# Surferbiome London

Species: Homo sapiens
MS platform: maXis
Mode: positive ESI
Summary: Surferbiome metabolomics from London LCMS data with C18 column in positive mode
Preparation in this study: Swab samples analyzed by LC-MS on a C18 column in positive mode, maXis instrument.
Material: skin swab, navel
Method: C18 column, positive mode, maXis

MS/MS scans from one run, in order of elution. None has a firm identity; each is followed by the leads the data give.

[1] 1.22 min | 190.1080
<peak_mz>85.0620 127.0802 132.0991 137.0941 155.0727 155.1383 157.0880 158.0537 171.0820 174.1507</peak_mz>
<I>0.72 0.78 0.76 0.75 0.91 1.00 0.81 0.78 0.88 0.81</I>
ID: The ion is C8H16NO4+. A better scan would help confirm this. Some main peaks are unassigned, so the spectrum may be mixed.

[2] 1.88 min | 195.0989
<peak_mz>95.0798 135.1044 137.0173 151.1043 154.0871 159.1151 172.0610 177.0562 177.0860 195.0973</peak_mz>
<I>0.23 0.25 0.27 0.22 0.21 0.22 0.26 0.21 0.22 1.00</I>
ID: The ion is C9H16NaO3+. This ion alone may not settle the call. Some main peaks are unassigned, so the spectrum may be mixed.

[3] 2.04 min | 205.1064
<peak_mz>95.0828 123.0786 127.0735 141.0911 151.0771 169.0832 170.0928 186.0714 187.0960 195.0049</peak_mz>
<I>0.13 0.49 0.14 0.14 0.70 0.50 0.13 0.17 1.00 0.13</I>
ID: Best ion formula, uncertain: C9H17O5+.

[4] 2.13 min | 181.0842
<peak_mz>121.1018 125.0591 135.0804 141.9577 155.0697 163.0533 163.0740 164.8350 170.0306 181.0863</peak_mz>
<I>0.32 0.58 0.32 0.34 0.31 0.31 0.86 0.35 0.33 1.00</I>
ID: Low-mass fragments fit 135.0804 C9H11O+.

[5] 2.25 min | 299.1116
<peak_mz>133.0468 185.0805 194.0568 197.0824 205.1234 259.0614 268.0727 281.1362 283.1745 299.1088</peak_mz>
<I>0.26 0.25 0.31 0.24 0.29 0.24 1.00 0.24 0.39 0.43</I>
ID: No confident match or formula.

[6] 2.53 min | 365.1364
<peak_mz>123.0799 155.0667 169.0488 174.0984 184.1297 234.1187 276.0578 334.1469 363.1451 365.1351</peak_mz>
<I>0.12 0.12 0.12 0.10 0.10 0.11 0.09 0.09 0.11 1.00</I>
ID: Best ion formula, uncertain: C20H22NaO5+. This ion alone may not settle the call.

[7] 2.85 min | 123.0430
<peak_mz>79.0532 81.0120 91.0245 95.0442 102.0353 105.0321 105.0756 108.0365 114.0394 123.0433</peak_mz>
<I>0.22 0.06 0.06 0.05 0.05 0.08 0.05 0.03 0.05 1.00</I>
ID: Neutral losses: H2O to 105.0321, CO2 to 79.0532. Low-mass fragments fit 79.0532 C6H7+.

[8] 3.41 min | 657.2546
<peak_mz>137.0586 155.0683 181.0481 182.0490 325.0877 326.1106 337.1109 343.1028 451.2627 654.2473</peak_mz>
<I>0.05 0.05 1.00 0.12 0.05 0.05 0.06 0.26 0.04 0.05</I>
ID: Best ion formula, uncertain: C34H41O13+. (p = 0.58).
Annotated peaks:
137.0586 C8H9O2+
181.0481 C9H9O4+
337.1109 C13H21O10+
343.1028 C15H19O9+

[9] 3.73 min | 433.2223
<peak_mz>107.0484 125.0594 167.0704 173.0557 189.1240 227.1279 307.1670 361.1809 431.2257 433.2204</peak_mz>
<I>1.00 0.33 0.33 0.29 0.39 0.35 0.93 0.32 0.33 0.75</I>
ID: Best ion formula, uncertain: C24H33O7+.

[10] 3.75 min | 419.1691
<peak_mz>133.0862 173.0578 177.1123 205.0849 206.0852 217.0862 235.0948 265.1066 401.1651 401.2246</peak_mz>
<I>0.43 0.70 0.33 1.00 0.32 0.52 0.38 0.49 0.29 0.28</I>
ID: Tentatively syringaresinol, COc1cc(C2OCC3C(c4cc(OC)c(O)c(OC)c4)OCC23)cc(OC)c1O (C22H26O8, [M+H]+). Some main peaks are unassigned, so the spectrum may be mixed.

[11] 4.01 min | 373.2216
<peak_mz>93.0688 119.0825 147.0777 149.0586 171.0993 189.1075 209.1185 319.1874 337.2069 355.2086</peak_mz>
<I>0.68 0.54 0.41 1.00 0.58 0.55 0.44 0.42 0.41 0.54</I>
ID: Neutral losses: H2O to 355.2086, 3 H2O to 319.1874. Low-mass fragments fit 93.0688 C7H9+.

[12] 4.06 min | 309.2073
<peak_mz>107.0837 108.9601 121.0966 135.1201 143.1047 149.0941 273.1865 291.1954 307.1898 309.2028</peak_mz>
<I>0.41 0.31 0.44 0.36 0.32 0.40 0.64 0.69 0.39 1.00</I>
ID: Best ion formula, uncertain: C18H29O4+. Some main peaks are unassigned, so the spectrum may be mixed.

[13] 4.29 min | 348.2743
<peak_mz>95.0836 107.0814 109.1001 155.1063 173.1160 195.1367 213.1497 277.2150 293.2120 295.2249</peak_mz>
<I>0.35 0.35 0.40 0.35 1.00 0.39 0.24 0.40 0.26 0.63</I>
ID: The ion is C18H38NO5+. Some main peaks are unassigned, so the spectrum may be mixed.

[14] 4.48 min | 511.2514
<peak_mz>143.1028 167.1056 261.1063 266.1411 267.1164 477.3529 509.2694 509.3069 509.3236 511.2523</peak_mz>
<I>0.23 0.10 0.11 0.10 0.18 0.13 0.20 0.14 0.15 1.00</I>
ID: Best ion formula, uncertain: C24H40NaO10+. This ion alone may not settle the call.

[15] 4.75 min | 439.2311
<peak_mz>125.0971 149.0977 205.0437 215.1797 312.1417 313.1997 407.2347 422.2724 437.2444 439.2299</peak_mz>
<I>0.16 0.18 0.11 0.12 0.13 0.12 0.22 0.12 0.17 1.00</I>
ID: Best ion formula, uncertain: C21H36NaO8+. This ion alone may not settle the call.

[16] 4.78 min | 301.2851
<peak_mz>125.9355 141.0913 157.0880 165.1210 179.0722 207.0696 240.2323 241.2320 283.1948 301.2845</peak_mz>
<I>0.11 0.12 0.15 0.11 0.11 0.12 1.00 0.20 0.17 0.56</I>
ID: Best ion formula, uncertain: C17H37N2O2+.

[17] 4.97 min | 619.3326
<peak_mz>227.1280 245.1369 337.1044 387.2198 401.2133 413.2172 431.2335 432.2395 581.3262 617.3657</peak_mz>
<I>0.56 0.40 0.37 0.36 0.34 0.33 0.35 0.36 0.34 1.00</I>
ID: No annotation.

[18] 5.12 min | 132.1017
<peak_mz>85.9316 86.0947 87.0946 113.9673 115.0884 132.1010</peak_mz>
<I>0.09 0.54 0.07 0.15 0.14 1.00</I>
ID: The ion is C6H14NO2+.

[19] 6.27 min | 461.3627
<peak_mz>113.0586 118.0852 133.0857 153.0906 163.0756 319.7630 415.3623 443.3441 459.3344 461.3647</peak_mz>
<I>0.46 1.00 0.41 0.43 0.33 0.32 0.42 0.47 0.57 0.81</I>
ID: Low-mass fragments fit 133.0857 C6H13O3+, 118.0852 C5H12NO2+. Often a marker: 133.0857 (polyethylene glycol unit); isomers are possible.

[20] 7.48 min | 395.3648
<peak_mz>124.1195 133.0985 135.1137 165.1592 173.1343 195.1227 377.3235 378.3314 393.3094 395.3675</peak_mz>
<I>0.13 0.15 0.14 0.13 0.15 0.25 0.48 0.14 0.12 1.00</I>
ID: Not annotated.

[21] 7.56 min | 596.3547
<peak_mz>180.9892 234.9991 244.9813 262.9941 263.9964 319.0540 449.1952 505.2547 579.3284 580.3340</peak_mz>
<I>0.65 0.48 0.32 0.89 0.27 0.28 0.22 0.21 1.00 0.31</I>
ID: Best ion formula, uncertain: C28H55NO10P+. (p = 0.55).
Annotated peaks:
180.9892 C4H6O6P+
234.9991 C7H8O7P+
262.9941 C8H8O8P+
579.3284 C28H52O10P+ loss of NH3

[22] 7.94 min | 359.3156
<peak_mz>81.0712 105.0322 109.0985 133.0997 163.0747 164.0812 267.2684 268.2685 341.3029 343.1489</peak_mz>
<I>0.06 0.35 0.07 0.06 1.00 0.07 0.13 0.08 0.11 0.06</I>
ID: The ion is C21H43O4+.

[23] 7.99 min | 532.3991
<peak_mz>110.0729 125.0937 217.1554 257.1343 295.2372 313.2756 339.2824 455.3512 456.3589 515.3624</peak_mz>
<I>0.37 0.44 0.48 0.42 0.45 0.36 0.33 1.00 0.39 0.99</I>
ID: Best ion formula, uncertain: C32H54NO5+.

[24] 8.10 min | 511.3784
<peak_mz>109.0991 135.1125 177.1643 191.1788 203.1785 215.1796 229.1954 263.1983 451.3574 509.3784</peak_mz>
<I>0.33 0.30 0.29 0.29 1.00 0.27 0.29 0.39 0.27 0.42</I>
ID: The ion is C33H51O4+.

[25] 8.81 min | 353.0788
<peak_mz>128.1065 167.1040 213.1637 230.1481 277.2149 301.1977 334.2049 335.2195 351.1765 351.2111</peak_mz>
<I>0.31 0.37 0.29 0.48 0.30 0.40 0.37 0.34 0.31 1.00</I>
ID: Best ion formula, uncertain: C18H18KO5+. This ion alone may not settle the call. Some main peaks are unassigned, so the spectrum may be mixed.

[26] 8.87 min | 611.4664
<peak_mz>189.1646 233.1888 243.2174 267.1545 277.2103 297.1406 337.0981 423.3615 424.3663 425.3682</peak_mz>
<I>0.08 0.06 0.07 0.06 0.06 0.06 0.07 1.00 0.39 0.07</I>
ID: Best ion formula, uncertain: C39H63O5+. Likely class: Prenol lipids. (p = 0.80).
Annotated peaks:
233.1888 C16H25O+
423.3615 C30H47O+
